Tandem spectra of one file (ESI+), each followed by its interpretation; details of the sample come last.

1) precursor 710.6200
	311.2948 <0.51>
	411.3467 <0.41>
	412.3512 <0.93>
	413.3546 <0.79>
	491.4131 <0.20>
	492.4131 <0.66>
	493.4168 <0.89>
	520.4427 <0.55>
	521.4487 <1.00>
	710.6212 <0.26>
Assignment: Ion formula probably C43H82NO6+. The selected precursor is its M+2 isotope peak. Observed at 24.6 min.

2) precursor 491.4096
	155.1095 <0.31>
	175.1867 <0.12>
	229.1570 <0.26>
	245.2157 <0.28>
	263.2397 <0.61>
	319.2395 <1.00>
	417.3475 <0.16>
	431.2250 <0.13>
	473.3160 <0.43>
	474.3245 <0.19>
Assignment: Ion formula probably C31H55O4+. A better scan would help confirm this. Observed at 24.7 min.

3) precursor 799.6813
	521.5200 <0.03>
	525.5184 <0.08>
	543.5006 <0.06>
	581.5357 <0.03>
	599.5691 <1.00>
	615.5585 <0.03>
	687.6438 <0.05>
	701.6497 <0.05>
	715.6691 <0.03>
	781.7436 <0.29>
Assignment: Ion formula probably C51H91O6+. Another ion of the same compound would help confirm this. Much of the strong signal is not assigned to this ion. Observed at 26.2 min.

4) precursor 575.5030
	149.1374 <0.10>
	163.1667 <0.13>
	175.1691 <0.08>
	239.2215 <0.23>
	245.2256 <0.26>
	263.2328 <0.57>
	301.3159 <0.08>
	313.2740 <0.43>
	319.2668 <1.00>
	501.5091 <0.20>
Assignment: Ion formula probably C37H67O4+. Observed at 26.7 min.

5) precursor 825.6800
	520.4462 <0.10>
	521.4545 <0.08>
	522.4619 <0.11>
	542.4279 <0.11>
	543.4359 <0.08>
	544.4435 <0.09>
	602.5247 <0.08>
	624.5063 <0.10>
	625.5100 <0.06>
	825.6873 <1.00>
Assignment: Formula: undetermined. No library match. Observed at 26.8 min.

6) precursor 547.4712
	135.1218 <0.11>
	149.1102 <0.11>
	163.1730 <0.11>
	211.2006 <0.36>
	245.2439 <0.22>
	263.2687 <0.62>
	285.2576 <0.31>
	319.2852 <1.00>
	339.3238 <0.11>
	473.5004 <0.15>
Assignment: The ion is C35H63O4+. A better scan would help confirm this. Observed at 26.8 min.

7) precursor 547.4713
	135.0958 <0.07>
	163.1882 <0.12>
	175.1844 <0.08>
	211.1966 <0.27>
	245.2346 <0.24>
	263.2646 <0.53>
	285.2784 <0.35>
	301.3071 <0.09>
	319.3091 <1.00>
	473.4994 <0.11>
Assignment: The ion is C35H63O4+. A better scan would help confirm this. Observed at 27.2 min.

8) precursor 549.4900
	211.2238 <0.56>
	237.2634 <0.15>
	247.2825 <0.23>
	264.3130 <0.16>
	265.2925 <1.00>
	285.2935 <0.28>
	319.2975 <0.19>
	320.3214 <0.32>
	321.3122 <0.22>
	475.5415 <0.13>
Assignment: The ion is C35H65O4+. A better scan would help confirm this. Observed at 27.3 min.

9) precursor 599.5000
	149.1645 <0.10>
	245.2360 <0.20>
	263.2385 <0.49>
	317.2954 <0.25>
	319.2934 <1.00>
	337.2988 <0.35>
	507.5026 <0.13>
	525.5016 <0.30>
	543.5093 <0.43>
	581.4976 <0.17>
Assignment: Ion formula probably C39H67O4+. A better scan would help confirm this. Observed at 27.3 min.

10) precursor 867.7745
	97.1011 <0.02> = C7H13+
	111.1169 <0.01> = C8H15+
	563.5417 <0.04> = C37H71O3+
	564.5443 <0.01>
	585.5235 <0.02>
	586.5267 <0.01>
	589.5568 <0.02> = C39H73O3+
	590.5606 <0.01>
	611.5391 <0.02> = C39H72NaO3+
	867.7798 <1.00> = C55H104NaO5+ (precursor)
Assignment: Ion formula probably C55H104NaO5+. Observed at 29.2 min.

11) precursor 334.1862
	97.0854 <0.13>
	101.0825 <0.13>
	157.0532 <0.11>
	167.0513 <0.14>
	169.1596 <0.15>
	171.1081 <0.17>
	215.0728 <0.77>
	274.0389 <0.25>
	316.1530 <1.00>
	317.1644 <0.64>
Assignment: Small ions: 169.1596 C11H21O+, 101.0825 C3H9N4+. Formula: undetermined. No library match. Observed at 32.2 min.

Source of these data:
Sample origin: Homo sapiens
MS platform: LTQ Velos ETD
Study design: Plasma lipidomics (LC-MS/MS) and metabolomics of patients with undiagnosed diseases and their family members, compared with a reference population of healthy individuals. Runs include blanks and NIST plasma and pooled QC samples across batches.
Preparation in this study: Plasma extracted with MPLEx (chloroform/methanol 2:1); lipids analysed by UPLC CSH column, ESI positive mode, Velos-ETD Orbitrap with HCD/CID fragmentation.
Method: LC-MS/MS lipidomics, positive mode
Material: blood plasma
Study: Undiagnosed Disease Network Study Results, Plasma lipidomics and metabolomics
